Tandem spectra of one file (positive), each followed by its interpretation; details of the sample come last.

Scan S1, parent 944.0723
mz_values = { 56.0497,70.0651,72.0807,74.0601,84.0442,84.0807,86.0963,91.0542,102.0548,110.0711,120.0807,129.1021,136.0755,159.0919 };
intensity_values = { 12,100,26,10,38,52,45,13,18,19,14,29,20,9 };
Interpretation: Fragments with one fitting formula: 159.0919 C10H11N2+, 136.0755 C8H10NO+, 129.1021 C6H13N2O+, 120.0807 C8H10N+, 110.0711 C5H8N3+, 102.0548 C4H8NO2+, 91.0542 C7H7+, 86.0963 C5H12N+, 84.0807 C5H10N+, 84.0442 C4H6NO+, 74.0601 C3H8NO+, 72.0807 C4H10N+, 70.0651 C4H8N+, 56.0497 C3H6N+. Commonly read as 136.0755 (tyrosine immonium), 110.0711 (histidine immonium), 86.0963 (leucine or isoleucine immonium), though other structures fit. RT 4.7 min.

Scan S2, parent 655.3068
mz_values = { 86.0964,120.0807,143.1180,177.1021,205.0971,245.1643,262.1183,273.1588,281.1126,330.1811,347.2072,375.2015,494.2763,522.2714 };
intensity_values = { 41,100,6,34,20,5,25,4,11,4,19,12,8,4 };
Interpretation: Tentatively CC(C)CC(NC(=O)CNC(=O)C(Cc1ccccc1)NC(=O)CN)C(=O)NC(Cc1ccccc1)C(=O)NC(CC(=O)O)C(=O)O or a related isomer (C32H42N6O9, [M+H]+). Likely class: Polypeptides. RT 4.7 min.
Candidates for C32H42N6O9 [M+H]+, with the chance of each: 35% CC(C)CC(NC(=O)CNC(=O)C(Cc1ccccc1)NC(=O)CN)C(=O)NC(Cc1ccccc1)C(=O)NC(CC(=O)O)C(=O)O; 3% CCC(C)C(NC(=O)CNC(=O)C(Cc1ccccc1)NC(=O)CN)C(=O)NC(Cc1ccccc1)C(=O)NC(CC(=O)O)C(=O)O (in silico); 62% something else
Peak assignments: 86.0964 C5H12N+; 120.0807 C8H10N+; 143.1180 C7H15N2O+; 177.1021 C10H13N2O+; 205.0971 C11H13N2O2+; 245.1643 C15H21N2O+; 262.1183 C13H16N3O3+; 281.1126 C13H17N2O5+

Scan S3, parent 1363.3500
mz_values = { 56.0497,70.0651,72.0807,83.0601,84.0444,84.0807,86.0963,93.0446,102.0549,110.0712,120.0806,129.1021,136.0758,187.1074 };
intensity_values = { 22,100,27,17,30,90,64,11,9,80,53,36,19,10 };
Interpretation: Fragments with one fitting formula: 136.0758 C8H10NO+, 129.1021 C6H13N2O+, 120.0806 C8H10N+, 110.0712 C5H8N3+, 102.0549 C4H8NO2+, 93.0446 C5H5N2+, 86.0963 C5H12N+, 84.0807 C5H10N+, 84.0444 C4H6NO+, 83.0601 C4H7N2+, 72.0807 C4H10N+, 70.0651 C4H8N+, 56.0497 C3H6N+. Commonly read as 136.0758 (tyrosine immonium), 120.0806 (phenylalanine immonium), 110.0712 (histidine immonium), though other structures fit. RT 4.7 min.

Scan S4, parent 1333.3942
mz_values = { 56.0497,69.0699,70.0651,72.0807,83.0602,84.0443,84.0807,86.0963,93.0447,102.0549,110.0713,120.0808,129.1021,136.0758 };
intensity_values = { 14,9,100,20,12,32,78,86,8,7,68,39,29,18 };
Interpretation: Fragments with one fitting formula: 136.0758 C8H10NO+, 129.1021 C6H13N2O+, 120.0808 C8H10N+, 110.0713 C5H8N3+, 102.0549 C4H8NO2+, 93.0447 C5H5N2+, 86.0963 C5H12N+, 84.0807 C5H10N+, 84.0443 C4H6NO+, 83.0602 C4H7N2+, 72.0807 C4H10N+, 70.0651 C4H8N+, 69.0699 C5H9+, 56.0497 C3H6N+. Commonly read as 136.0758 (tyrosine immonium), 120.0808 (phenylalanine immonium), 110.0713 (histidine immonium), though other structures fit. RT 4.7 min.

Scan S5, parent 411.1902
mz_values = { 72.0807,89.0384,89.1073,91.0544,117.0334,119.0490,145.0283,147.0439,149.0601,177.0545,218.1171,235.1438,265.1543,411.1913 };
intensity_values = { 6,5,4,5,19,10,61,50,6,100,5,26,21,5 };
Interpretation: [M+H]+ of C23H26N2O5, probably COc1cc(C=CC(=O)NCCCCNC(=O)C=Cc2ccc(O)cc2)ccc1O. Likely class: Cinnamic acids and derivatives. RT 4.7 min.
Candidates for C23H26N2O5 [M+H]+, with the chance of each: 73% COc1cc(C=CC(=O)NCCCCNC(=O)C=Cc2ccc(O)cc2)ccc1O; 4% Coumaroyl feruloylputrescine, COc1cc(C=CC(=O)N(CCCCN)C(=O)C=Cc2ccc(O)cc2)ccc1O; 23% something else
Peak assignments: 72.0807 C4H10N+; 89.0384 C7H5+; 89.1073 C4H13N2+; 91.0544 C7H7+ benzyl/tropylium; 117.0334 C8H5O+; 119.0490 C8H7O+ from *C=Cc1ccc(O)cc1; 145.0283 C9H5O2+; 147.0439 C9H7O2+ coumaroyl acylium; 149.0601 C9H9O2+; 177.0545 C10H9O3+ feruloyl acylium; 218.1171 C13H16NO2+ from *CCCCNC(=O)C=Cc1ccc(O)cc1; 235.1438 C13H19N2O2+ from *NCCCCNC(=O)C=Cc1ccc(O)cc1; 265.1543 C14H21N2O3+; 411.1913 C23H27N2O5+ (precursor)

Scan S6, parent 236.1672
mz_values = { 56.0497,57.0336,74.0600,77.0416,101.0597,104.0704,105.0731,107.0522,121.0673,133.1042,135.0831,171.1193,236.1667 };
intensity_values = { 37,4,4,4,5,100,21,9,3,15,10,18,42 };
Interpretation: Ranked ion formulas (unconfirmed): C11H26NO2S+, score 0.74. Top candidate: [M+H]+ of C11H25NO2S. Assuming C11H26NO2S+: assigned ions: 171.1193 C10H19S+, 135.0831 C6H15OS+, 133.1042 C7H17S+, 107.0522 C4H11OS+, 104.0704 C4H10NO2+, 101.0597 C5H9O2+, 77.0416 C3H9S+, 56.0497 C3H6N+. RT 4.8 min.

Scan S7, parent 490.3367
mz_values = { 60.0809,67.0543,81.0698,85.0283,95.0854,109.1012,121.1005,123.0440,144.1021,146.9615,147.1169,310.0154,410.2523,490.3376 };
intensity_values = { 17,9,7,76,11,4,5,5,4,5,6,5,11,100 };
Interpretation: A weak lead: CAR 18:1;O4, C25H47NO8, [M+H]+. RT 4.8 min.
Peak assignments: 60.0809 C3H10N+; 67.0543 C5H7+; 81.0698 C6H9+; 85.0283 C4H5O2+; 95.0854 C7H11+; 109.1012 C8H13+; 121.1005 C9H13+; 123.0440 C7H7O2+; 144.1021 C7H14NO2+; 147.1169 C11H15+; 410.2523 C22H36NO6+ (C3H12O2 lost); 490.3376 C25H48NO8+ (precursor)

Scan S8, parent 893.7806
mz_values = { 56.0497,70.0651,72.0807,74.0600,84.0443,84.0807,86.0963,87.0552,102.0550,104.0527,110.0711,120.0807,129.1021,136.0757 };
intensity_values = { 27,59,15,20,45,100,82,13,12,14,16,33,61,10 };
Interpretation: Fragments with one fitting formula: 136.0757 C8H10NO+, 129.1021 C6H13N2O+, 120.0807 C8H10N+, 110.0711 C5H8N3+, 102.0550 C4H8NO2+, 87.0552 C3H7N2O+, 86.0963 C5H12N+, 84.0807 C5H10N+, 84.0443 C4H6NO+, 74.0600 C3H8NO+, 72.0807 C4H10N+, 70.0651 C4H8N+, 56.0497 C3H6N+. Commonly read as 120.0807 (phenylalanine immonium), 110.0711 (histidine immonium), 86.0963 (leucine or isoleucine immonium), though other structures fit. RT 4.8 min.

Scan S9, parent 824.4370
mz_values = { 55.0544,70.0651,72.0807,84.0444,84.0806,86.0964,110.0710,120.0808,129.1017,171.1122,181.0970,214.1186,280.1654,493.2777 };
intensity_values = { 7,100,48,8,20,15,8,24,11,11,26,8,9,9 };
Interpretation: C41H59N8O10+; most likely C41H58N8O10 as [M+H]+. No structure assigned. What was isolated is the M+1 isotope of that ion. RT 4.8 min.

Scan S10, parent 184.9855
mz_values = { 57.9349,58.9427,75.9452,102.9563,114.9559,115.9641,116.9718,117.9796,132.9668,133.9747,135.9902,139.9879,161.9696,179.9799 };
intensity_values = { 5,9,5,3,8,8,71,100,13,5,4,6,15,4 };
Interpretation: Reads as inorganic or metal-containing ion. RT 4.8 min.

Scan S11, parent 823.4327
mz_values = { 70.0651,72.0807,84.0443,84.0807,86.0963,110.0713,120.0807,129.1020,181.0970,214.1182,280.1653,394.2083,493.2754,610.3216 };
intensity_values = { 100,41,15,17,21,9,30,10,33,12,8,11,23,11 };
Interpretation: C41H59N8O10+; most likely C41H58N8O10 as [M+H]+. No structure assigned. RT 4.8 min.
Peak assignments: 70.0651 C4H8N+; 72.0807 C4H10N+; 84.0443 C4H6NO+; 84.0807 C5H10N+; 86.0963 C5H12N+; 110.0713 C5H8N3+; 120.0807 C8H10N+; 129.1020 C6H13N2O+; 181.0970 C9H13N2O2+; 214.1182 C9H16N3O3+; 280.1653 C14H22N3O3+

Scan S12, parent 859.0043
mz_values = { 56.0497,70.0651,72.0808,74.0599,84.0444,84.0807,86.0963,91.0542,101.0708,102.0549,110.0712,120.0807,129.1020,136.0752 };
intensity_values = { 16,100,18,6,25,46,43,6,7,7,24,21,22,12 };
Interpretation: Fragments with one fitting formula: 136.0752 C8H10NO+, 129.1020 C6H13N2O+, 120.0807 C8H10N+, 110.0712 C5H8N3+, 102.0549 C4H8NO2+, 101.0708 C4H9N2O+, 91.0542 C7H7+, 86.0963 C5H12N+, 84.0807 C5H10N+, 84.0444 C4H6NO+, 74.0599 C3H8NO+, 72.0808 C4H10N+, 70.0651 C4H8N+, 56.0497 C3H6N+. Commonly read as 120.0807 (phenylalanine immonium), 110.0712 (histidine immonium), 86.0963 (leucine or isoleucine immonium), though other structures fit. RT 4.8 min.

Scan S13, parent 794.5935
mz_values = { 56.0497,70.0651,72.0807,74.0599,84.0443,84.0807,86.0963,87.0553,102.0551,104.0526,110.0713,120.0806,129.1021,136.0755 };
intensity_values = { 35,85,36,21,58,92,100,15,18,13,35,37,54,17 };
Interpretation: Fragments with one fitting formula: 136.0755 C8H10NO+, 129.1021 C6H13N2O+, 120.0806 C8H10N+, 110.0713 C5H8N3+, 102.0551 C4H8NO2+, 87.0553 C3H7N2O+, 86.0963 C5H12N+, 84.0807 C5H10N+, 84.0443 C4H6NO+, 74.0599 C3H8NO+, 72.0807 C4H10N+, 70.0651 C4H8N+, 56.0497 C3H6N+. Commonly read as 136.0755 (tyrosine immonium), 120.0806 (phenylalanine immonium), 110.0713 (histidine immonium), though other structures fit. RT 4.8 min.

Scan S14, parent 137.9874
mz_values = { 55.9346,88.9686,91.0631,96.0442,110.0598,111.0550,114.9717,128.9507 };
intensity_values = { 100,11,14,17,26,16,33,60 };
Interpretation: Reads as inorganic or metal-containing ion. RT 4.8 min.

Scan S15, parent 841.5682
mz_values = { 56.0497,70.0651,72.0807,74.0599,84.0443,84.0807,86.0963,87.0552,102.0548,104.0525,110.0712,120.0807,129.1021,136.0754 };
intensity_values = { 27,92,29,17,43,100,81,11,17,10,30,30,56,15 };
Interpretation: Fragments with one fitting formula: 136.0754 C8H10NO+, 129.1021 C6H13N2O+, 120.0807 C8H10N+, 110.0712 C5H8N3+, 102.0548 C4H8NO2+, 87.0552 C3H7N2O+, 86.0963 C5H12N+, 84.0807 C5H10N+, 84.0443 C4H6NO+, 74.0599 C3H8NO+, 72.0807 C4H10N+, 70.0651 C4H8N+, 56.0497 C3H6N+. Commonly read as 136.0754 (tyrosine immonium), 120.0807 (phenylalanine immonium), 110.0712 (histidine immonium), though other structures fit. RT 4.8 min.

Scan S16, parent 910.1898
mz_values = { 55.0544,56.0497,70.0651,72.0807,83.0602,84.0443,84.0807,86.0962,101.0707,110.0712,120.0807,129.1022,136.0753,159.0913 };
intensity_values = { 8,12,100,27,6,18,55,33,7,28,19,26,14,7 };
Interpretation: Fragments with one fitting formula: 159.0913 C10H11N2+, 136.0753 C8H10NO+, 129.1022 C6H13N2O+, 120.0807 C8H10N+, 110.0712 C5H8N3+, 101.0707 C4H9N2O+, 86.0962 C5H12N+, 84.0807 C5H10N+, 84.0443 C4H6NO+, 83.0602 C4H7N2+, 72.0807 C4H10N+, 70.0651 C4H8N+, 56.0497 C3H6N+, 55.0544 C4H7+. Commonly read as 120.0807 (phenylalanine immonium), 110.0712 (histidine immonium), 86.0962 (leucine or isoleucine immonium), though other structures fit. RT 4.8 min.

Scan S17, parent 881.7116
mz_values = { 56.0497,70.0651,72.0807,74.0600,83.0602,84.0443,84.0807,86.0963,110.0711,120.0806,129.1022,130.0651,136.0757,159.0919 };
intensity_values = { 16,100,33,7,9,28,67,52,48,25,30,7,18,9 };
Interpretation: Fragments with one fitting formula: 159.0919 C10H11N2+, 136.0757 C8H10NO+, 130.0651 C9H8N+, 129.1022 C6H13N2O+, 120.0806 C8H10N+, 110.0711 C5H8N3+, 86.0963 C5H12N+, 84.0807 C5H10N+, 84.0443 C4H6NO+, 83.0602 C4H7N2+, 74.0600 C3H8NO+, 72.0807 C4H10N+, 70.0651 C4H8N+, 56.0497 C3H6N+. Commonly read as 136.0757 (tyrosine immonium), 120.0806 (phenylalanine immonium), 110.0711 (histidine immonium), though other structures fit. RT 4.8 min.

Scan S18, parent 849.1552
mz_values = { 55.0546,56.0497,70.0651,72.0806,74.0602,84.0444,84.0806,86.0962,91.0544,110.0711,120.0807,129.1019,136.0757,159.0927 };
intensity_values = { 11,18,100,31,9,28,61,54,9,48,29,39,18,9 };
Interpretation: Fragments with one fitting formula: 136.0757 C8H10NO+, 129.1019 C6H13N2O+, 120.0807 C8H10N+, 110.0711 C5H8N3+, 91.0544 C7H7+, 86.0962 C5H12N+, 84.0806 C5H10N+, 84.0444 C4H6NO+, 74.0602 C3H8NO+, 72.0806 C4H10N+, 70.0651 C4H8N+, 56.0497 C3H6N+, 55.0546 C4H7+. Commonly read as 136.0757 (tyrosine immonium), 120.0807 (phenylalanine immonium), 110.0711 (histidine immonium), though other structures fit. RT 4.9 min.

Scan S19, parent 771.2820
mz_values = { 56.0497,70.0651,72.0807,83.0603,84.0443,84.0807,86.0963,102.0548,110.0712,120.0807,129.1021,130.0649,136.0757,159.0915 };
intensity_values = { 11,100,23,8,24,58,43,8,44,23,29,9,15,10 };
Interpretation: Fragments with one fitting formula: 159.0915 C10H11N2+, 136.0757 C8H10NO+, 130.0649 C9H8N+, 129.1021 C6H13N2O+, 120.0807 C8H10N+, 110.0712 C5H8N3+, 102.0548 C4H8NO2+, 86.0963 C5H12N+, 84.0807 C5H10N+, 84.0443 C4H6NO+, 83.0603 C4H7N2+, 72.0807 C4H10N+, 70.0651 C4H8N+, 56.0497 C3H6N+. Commonly read as 120.0807 (phenylalanine immonium), 110.0712 (histidine immonium), 86.0963 (leucine or isoleucine immonium), though other structures fit. RT 4.9 min.

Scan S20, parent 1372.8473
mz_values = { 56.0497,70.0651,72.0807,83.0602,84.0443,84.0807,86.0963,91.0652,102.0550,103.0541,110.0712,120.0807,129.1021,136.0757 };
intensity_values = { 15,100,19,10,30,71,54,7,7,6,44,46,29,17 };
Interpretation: Fragments with one fitting formula: 136.0757 C8H10NO+, 129.1021 C6H13N2O+, 120.0807 C8H10N+, 110.0712 C5H8N3+, 103.0541 C8H7+, 102.0550 C4H8NO2+, 86.0963 C5H12N+, 84.0807 C5H10N+, 84.0443 C4H6NO+, 83.0602 C4H7N2+, 72.0807 C4H10N+, 70.0651 C4H8N+, 56.0497 C3H6N+. Commonly read as 136.0757 (tyrosine immonium), 120.0807 (phenylalanine immonium), 110.0712 (histidine immonium), though other structures fit. RT 4.9 min.

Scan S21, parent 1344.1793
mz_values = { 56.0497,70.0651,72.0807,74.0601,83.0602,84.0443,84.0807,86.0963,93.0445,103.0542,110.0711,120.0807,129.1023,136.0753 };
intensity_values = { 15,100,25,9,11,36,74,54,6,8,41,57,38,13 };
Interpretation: Fragments with one fitting formula: 136.0753 C8H10NO+, 129.1023 C6H13N2O+, 120.0807 C8H10N+, 110.0711 C5H8N3+, 103.0542 C8H7+, 93.0445 C5H5N2+, 86.0963 C5H12N+, 84.0807 C5H10N+, 84.0443 C4H6NO+, 83.0602 C4H7N2+, 74.0601 C3H8NO+, 72.0807 C4H10N+, 70.0651 C4H8N+, 56.0497 C3H6N+. Commonly read as 120.0807 (phenylalanine immonium), 110.0711 (histidine immonium), 86.0963 (leucine or isoleucine immonium), though other structures fit. RT 4.9 min.

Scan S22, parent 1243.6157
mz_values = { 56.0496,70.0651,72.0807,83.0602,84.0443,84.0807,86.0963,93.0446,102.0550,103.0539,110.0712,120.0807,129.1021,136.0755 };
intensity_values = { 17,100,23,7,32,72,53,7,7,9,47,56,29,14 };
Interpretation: Ion formula probably C63H81N14O13+. What was isolated is the M+2 isotope of that ion. RT 4.9 min.

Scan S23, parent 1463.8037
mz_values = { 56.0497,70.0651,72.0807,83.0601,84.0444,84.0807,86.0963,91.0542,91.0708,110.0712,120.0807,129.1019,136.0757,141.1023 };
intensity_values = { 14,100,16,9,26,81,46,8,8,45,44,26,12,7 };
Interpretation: Fragments with one fitting formula: 141.1023 C7H13N2O+, 136.0757 C8H10NO+, 129.1019 C6H13N2O+, 120.0807 C8H10N+, 110.0712 C5H8N3+, 91.0542 C7H7+, 86.0963 C5H12N+, 84.0807 C5H10N+, 84.0444 C4H6NO+, 83.0601 C4H7N2+, 72.0807 C4H10N+, 70.0651 C4H8N+, 56.0497 C3H6N+. Commonly read as 120.0807 (phenylalanine immonium), 110.0712 (histidine immonium), 86.0963 (leucine or isoleucine immonium), though other structures fit. RT 4.9 min.

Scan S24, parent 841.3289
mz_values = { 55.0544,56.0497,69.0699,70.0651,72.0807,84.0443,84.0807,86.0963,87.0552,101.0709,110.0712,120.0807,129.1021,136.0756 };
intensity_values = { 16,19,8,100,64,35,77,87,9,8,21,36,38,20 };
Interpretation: Fragments with one fitting formula: 136.0756 C8H10NO+, 129.1021 C6H13N2O+, 120.0807 C8H10N+, 110.0712 C5H8N3+, 101.0709 C4H9N2O+, 87.0552 C3H7N2O+, 86.0963 C5H12N+, 84.0807 C5H10N+, 84.0443 C4H6NO+, 72.0807 C4H10N+, 70.0651 C4H8N+, 69.0699 C5H9+, 56.0497 C3H6N+, 55.0544 C4H7+. Commonly read as 136.0756 (tyrosine immonium), 120.0807 (phenylalanine immonium), 110.0712 (histidine immonium), though other structures fit. RT 4.9 min.

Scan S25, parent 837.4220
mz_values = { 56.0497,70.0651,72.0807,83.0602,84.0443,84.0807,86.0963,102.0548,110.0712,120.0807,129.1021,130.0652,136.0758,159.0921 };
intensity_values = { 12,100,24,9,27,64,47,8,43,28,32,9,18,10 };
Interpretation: Fragments with one fitting formula: 159.0921 C10H11N2+, 136.0758 C8H10NO+, 130.0652 C9H8N+, 129.1021 C6H13N2O+, 120.0807 C8H10N+, 110.0712 C5H8N3+, 102.0548 C4H8NO2+, 86.0963 C5H12N+, 84.0807 C5H10N+, 84.0443 C4H6NO+, 83.0602 C4H7N2+, 72.0807 C4H10N+, 70.0651 C4H8N+, 56.0497 C3H6N+. Commonly read as 136.0758 (tyrosine immonium), 120.0807 (phenylalanine immonium), 110.0712 (histidine immonium), though other structures fit. RT 4.9 min.

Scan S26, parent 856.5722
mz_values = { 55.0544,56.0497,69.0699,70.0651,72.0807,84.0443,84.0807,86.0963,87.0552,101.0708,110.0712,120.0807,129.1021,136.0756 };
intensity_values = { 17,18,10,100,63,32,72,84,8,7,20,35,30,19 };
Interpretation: Ion formula probably C41H76N9O10+. What was isolated is the M+2 isotope of that ion. RT 4.9 min.

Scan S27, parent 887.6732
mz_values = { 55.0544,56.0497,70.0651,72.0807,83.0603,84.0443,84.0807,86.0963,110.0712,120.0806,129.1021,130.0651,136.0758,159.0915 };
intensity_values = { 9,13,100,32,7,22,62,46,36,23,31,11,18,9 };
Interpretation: Fragments with one fitting formula: 159.0915 C10H11N2+, 136.0758 C8H10NO+, 130.0651 C9H8N+, 129.1021 C6H13N2O+, 120.0806 C8H10N+, 110.0712 C5H8N3+, 86.0963 C5H12N+, 84.0807 C5H10N+, 84.0443 C4H6NO+, 83.0603 C4H7N2+, 72.0807 C4H10N+, 70.0651 C4H8N+, 56.0497 C3H6N+, 55.0544 C4H7+. Commonly read as 136.0758 (tyrosine immonium), 120.0806 (phenylalanine immonium), 110.0712 (histidine immonium), though other structures fit. RT 4.9 min.

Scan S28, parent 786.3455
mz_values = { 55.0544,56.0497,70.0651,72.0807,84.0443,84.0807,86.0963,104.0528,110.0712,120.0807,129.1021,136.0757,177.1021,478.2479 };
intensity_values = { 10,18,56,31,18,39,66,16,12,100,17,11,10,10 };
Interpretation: Fragments with one fitting formula: 136.0757 C8H10NO+, 129.1021 C6H13N2O+, 120.0807 C8H10N+, 110.0712 C5H8N3+, 86.0963 C5H12N+, 84.0807 C5H10N+, 84.0443 C4H6NO+, 72.0807 C4H10N+, 70.0651 C4H8N+, 56.0497 C3H6N+, 55.0544 C4H7+. Commonly read as 120.0807 (phenylalanine immonium), 86.0963 (leucine or isoleucine immonium), 84.0807 (lysine or pipecolate immonium), though other structures fit. RT 4.9 min.

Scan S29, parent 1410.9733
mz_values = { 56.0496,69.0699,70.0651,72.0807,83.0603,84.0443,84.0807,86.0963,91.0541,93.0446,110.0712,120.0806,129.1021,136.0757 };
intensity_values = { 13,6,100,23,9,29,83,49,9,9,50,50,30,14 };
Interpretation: Fragments with one fitting formula: 136.0757 C8H10NO+, 129.1021 C6H13N2O+, 120.0806 C8H10N+, 110.0712 C5H8N3+, 93.0446 C5H5N2+, 91.0541 C7H7+, 86.0963 C5H12N+, 84.0807 C5H10N+, 84.0443 C4H6NO+, 83.0603 C4H7N2+, 72.0807 C4H10N+, 70.0651 C4H8N+, 69.0699 C5H9+, 56.0496 C3H6N+. Commonly read as 120.0806 (phenylalanine immonium), 110.0712 (histidine immonium), 86.0963 (leucine or isoleucine immonium), though other structures fit. RT 4.9 min.

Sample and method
Species: Mus musculus
Mass spectrometer: Q Exactive
Material: ileum
Extract: 70% methanol
Data set: BAAT knockout mouse metabolome
Keywords: Mouse, bile acid, BAAT
